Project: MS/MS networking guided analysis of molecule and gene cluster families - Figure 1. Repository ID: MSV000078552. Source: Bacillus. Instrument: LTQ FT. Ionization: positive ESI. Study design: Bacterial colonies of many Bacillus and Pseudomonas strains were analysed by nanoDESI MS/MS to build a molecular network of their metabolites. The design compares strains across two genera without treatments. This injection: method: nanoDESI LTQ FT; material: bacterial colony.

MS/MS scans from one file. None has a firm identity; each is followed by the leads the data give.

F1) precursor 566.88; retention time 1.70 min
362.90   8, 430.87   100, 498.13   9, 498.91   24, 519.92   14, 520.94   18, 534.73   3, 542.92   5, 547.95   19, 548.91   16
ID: Reads as inorganic or metal-containing ion.

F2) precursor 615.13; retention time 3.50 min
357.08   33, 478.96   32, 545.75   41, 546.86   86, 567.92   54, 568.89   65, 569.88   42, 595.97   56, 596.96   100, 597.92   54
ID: Reads as inorganic or metal-containing ion.

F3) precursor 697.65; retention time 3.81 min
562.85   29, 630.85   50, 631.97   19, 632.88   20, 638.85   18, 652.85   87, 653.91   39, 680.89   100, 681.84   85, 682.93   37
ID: Reads as inorganic or metal-containing ion.
